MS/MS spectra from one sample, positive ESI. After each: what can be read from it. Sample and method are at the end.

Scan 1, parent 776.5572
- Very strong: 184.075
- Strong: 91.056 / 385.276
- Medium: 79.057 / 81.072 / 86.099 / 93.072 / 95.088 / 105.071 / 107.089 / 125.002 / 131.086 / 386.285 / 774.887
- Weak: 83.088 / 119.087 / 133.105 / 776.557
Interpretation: Best ion formula, uncertain: C45H79NO7P+. Class: Glycerophospholipids. Eluted at 8.6 min.
Annotated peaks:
  776.557 C45H79NO7P+ precursor
  385.276 C25H37O3+
  131.086 C10H11+
  119.087 C9H11+
  105.071 C8H9+

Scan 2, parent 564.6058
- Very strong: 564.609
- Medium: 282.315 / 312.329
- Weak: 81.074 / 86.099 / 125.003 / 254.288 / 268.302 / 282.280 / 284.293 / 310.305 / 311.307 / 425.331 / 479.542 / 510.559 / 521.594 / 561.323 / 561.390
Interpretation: Ranked ion formulas (unconfirmed): C38H78NO+, score 0.28. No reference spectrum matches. Eluted at 8.5 min.

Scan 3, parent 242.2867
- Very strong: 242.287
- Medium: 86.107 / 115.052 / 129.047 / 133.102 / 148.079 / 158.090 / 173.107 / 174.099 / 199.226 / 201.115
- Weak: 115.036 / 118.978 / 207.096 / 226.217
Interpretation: Best ion formula, uncertain: C16H36N+. A better scan would help confirm this. Eluted at 8.6 min.

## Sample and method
Organism: Mus musculus
Instrument: maXis
Study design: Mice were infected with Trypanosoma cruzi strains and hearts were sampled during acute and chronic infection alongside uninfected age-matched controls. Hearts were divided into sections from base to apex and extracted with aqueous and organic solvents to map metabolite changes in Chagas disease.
Material: heart tissue
Health: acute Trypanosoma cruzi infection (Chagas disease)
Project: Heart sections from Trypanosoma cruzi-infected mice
